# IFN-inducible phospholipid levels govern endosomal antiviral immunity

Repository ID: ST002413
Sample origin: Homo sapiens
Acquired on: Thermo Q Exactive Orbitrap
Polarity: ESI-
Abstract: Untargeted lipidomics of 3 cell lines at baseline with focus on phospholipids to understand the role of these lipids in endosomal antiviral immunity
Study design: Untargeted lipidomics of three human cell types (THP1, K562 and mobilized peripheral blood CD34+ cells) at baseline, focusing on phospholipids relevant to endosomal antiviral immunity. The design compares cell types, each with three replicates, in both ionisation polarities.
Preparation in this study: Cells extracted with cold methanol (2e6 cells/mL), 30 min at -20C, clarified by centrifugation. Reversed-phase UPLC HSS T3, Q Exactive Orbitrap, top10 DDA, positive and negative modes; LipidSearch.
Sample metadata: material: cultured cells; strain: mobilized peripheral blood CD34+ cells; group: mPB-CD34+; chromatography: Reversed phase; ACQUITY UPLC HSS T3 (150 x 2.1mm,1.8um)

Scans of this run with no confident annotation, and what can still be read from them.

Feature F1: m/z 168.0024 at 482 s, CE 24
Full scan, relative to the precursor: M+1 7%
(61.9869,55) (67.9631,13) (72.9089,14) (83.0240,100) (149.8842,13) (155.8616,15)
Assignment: Likely inorganic or metal-containing ion.

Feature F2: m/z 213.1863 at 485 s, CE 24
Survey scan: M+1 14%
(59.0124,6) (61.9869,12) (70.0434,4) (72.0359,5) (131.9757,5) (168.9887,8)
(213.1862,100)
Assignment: Tentative composition C13H25O2-.

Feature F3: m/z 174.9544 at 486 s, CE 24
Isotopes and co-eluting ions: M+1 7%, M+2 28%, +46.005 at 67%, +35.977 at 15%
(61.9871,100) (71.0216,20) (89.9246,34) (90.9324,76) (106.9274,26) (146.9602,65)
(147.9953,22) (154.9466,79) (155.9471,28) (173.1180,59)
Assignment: Likely inorganic or metal-containing ion.

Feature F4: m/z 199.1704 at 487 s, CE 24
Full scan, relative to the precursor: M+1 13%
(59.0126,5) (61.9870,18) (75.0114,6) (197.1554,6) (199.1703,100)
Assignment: Tentative composition C12H23O2-.

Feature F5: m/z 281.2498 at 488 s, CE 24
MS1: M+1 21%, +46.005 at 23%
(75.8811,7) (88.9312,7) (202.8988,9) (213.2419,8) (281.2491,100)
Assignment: Tentative composition C18H33O2-.

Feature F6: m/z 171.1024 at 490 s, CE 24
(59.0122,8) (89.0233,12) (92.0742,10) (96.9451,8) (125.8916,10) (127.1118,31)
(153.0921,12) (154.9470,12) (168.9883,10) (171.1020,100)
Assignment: Losses from the precursor: H2O to 153.0921, CO2 to 127.1118. Formula: undetermined. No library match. The spectrum may be mixed.

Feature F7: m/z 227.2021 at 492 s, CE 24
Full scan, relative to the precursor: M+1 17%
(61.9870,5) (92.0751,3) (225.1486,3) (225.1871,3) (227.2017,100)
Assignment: Composition C14H27O2-; not identified further. This scan alone may not settle the call.

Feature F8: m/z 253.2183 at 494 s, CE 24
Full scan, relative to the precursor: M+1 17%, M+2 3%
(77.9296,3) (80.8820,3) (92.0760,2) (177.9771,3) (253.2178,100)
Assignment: Tentative composition C16H29O2-.
